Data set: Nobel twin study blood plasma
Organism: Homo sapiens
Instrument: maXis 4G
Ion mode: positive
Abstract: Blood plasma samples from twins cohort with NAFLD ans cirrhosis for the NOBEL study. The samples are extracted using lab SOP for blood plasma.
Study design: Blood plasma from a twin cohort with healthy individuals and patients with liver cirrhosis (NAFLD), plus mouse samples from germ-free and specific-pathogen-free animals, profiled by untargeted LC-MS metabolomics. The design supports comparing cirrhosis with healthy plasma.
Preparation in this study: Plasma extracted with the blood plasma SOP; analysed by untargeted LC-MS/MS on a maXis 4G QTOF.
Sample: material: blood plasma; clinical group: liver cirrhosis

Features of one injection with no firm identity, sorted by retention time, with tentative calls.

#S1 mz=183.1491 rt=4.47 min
{"peaks": [[80.9890,5],[85.0658,13],[123.0767,5],[131.9766,8],[137.1393,9],[139.9881,8],[141.9587,18],[142.0548,5],[142.1223,5,"C8H16NO+ loss of C2H3N"],[142.9660,7],[143.9966,6],[156.1381,83,"C9H18NO+ loss of HCN"],[157.1379,6],[159.0803,9],[159.9695,24],[160.9688,6],[165.0069,7],[183.1505,100,"C10H19N2O+ precursor"]]}
Identity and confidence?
Ion C10H19N2O+, likely [M+H]+ of C10H18N2O; structure open. This scan alone may not settle the call.

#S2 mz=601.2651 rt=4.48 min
{"peaks": [[129.0705,4],[161.1305,4],[212.1311,5],[215.1198,4],[226.1116,9],[237.1148,5],[243.1120,10,"C14H15N2O2+"],[245.1134,4],[254.1152,5],[256.1193,5,"C12H18NO5+"],[271.1475,17,"C21H19+"],[272.1102,4],[284.1140,6,"C13H18NO6+"],[285.1268,11,"C21H17O+"],[299.1382,100,"C17H19N2O3+"],[300.1449,25,"C14H22NO6+"],[303.1364,18,"C19H17N3O+•"],[601.2675,25,"C33H37N4O7+ precursor"]]}
Identity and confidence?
Tentative composition C33H37N4O7+. Class: Tetrapyrroles and derivatives.

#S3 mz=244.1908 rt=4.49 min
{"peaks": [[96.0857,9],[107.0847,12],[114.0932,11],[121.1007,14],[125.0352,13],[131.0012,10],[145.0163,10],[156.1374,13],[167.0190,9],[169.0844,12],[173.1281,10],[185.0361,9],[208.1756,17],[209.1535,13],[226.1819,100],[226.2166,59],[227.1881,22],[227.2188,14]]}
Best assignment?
Ion formula C13H26NO3+; adduct and structure open.

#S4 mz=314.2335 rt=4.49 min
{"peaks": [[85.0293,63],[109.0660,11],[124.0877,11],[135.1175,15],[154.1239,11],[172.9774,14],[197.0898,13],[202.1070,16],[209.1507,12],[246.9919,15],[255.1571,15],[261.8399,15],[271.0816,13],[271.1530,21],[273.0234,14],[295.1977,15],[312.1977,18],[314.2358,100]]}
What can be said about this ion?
Small ions: 135.1175 C10H15+, 85.0293 C4H5O2+. Formula: undetermined. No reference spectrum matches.

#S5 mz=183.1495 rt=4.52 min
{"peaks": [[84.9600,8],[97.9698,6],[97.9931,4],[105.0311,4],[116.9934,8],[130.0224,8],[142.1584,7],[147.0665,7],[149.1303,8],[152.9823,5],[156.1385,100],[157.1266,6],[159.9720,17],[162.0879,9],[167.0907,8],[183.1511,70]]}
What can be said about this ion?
Neutral losses: HCN to 156.1385. Small ions: 156.1385 C9H18NO+. Formula: undetermined. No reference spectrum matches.

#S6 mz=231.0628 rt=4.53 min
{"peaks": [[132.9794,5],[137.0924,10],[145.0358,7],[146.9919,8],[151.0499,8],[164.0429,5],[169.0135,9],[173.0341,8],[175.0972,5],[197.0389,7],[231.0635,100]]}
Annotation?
Tentative composition C11H12NaO4+. This ion alone may not settle the call.

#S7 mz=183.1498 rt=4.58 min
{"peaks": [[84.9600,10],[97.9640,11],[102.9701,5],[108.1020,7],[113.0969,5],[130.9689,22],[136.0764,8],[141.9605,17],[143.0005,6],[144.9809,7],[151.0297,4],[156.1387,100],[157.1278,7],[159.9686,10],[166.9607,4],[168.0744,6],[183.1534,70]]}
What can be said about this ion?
Neutral losses: HCN to 156.1387. Small ions: 156.1387 C9H18NO+, 113.0969 C7H13O+. Formula: undetermined. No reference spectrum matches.

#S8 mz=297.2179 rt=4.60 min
{"peaks": [[178.1227,22,"C11H16NO+"],[179.1252,5],[184.1368,4],[185.0743,5],[186.8760,6],[186.9171,5],[195.1490,100,"C11H19N2O+"],[196.9166,6],[211.2047,5,"C14H27O+ loss of C2H2N2O2"],[229.0829,7],[231.0880,6],[233.0264,4],[279.2064,50,"C16H27N2O2+ loss of H2O"],[280.2133,6],[293.0350,4],[295.0909,6],[295.2133,6],[297.2192,25]]}
Best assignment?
Tentative composition C16H29N2O3+. This scan alone may not settle the call.

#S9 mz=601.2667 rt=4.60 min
{"peaks": [[212.1298,7],[225.1029,17,"C14H13N2O+"],[239.1145,6,"C10H15N4O3+"],[243.1100,8],[254.1423,7],[255.1131,6,"C15H15N2O2+"],[255.1471,4],[267.1064,5],[271.1427,6],[285.1204,9,"C11H17N4O5+"],[299.1392,100,"C17H19N2O3+"],[300.1433,27],[301.1219,9,"C21H17O2+"],[301.1516,8,"C12H21N4O5+"],[303.1350,29,"C16H19N2O4+"],[304.1398,6],[376.1777,5],[599.2911,12]]}
Identity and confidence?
Ion C33H37N4O7+, likely [M+H]+ of C33H36N4O7; structure open. Class: Tetrapyrroles and derivatives.

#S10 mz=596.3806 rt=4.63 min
{"peaks": [[84.0447,9,"C4H6NO+"],[105.0705,9,"C8H9+"],[126.0546,12,"C6H8NO2+"],[138.0543,42,"C7H8NO2+"],[144.0628,6],[163.1483,7,"C12H19+"],[168.0671,26],[186.0799,23],[189.1645,6,"C14H21+"],[204.0873,100,"C8H14NO5+"],[205.0912,19],[222.0968,12,"C8H16NO6+"],[223.1015,9],[255.1773,5],[299.1414,8],[303.1444,6,"C14H23O7+"],[340.2708,6],[357.2764,8]]}
What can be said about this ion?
[M+H]+ of C32H53NO9; a weak lead is CC(=O)NC1C(OC2CCC3(C)C(C2)C(O)CC2C4CCC(C(C)CCC(=O)O)C4(C)CCC23)OC(CO)C(O)C1O or something close to it. Class: Steroids and steroid derivatives.
Ranked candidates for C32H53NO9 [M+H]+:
0.17 CC(=O)NC1C(OC2CC3C4CCC(C(C)CCC(=O)O)C4(C)CCC3C3(C)CCC(O)CC23)OC(CO)C(O)C1O
0.17 CC(=O)NC1C(OC2CCC3(C)C(CCC4C3CC(O)C3(C)C(C(C)CCC(=O)O)CCC43)C2)OC(CO)C(O)C1O
0.10 CC(=O)NC1C(OC2CCC3(C)C(C2)CC(O)C2C3CCC3(C)C(C(C)CCC(=O)O)CCC23)OC(CO)C(O)C1O
0.08 CC(=O)NC1C(OC2CCC3(C)C(C2)C(O)CC2C4CCC(C(C)CCC(=O)O)C4(C)CCC23)OC(CO)C(O)C1O
0.07 CC(=O)NC1C(OC2CC3CC(O)CCC3(C)C3CCC4(C)C(C(C)CCC(=O)O)CCC4C23)OC(CO)C(O)C1O
0.41 other

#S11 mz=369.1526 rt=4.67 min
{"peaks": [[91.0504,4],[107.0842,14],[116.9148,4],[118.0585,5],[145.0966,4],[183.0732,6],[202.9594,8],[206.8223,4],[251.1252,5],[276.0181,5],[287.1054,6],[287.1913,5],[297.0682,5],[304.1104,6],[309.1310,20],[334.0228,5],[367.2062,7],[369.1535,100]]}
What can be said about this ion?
Tentative composition C16H26NaO8+.

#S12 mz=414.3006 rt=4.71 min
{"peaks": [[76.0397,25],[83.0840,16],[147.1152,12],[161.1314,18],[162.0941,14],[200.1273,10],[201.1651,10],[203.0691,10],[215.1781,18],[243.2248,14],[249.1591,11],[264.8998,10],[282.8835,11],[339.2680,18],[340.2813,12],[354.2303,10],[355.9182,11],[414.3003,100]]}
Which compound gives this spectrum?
Tentative composition C26H40NO3+.

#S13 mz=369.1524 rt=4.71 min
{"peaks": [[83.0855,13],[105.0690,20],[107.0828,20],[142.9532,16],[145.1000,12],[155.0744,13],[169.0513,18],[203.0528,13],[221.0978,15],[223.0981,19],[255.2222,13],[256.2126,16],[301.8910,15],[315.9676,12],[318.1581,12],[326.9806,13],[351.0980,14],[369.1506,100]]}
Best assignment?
Tentative composition C16H26NaO8+.

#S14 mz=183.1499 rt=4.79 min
{"peaks": [[104.0990,10],[105.0641,5],[117.9754,12],[121.1058,6],[124.9906,10],[139.0511,6],[141.9592,7],[142.9659,5],[144.9690,9],[156.1391,100,"C9H18NO+ loss of HCN"],[157.1383,7],[158.9704,11],[159.9669,10],[163.0108,10],[165.1289,11],[177.9751,7],[183.1487,62,"C10H19N2O+ precursor"]]}
Identity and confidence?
Ion C10H19N2O+, likely [M+H]+ of C10H18N2O; structure open. This scan alone may not settle the call.

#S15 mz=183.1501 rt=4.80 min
{"peaks": [[100.0748,6,"C5H10NO+ loss of C5H9N"],[102.9483,6],[115.0395,7],[123.0430,7],[139.1173,6],[141.9571,17],[155.9685,8],[155.9911,6],[156.1383,100,"C9H18NO+ loss of HCN"],[157.1375,16],[159.9710,10],[162.0626,7],[165.1247,7],[183.1480,39,"C10H19N2O+ precursor"]]}
What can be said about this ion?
Ion C10H19N2O+, likely [M+H]+ of C10H18N2O; structure open. This scan alone may not settle the call.
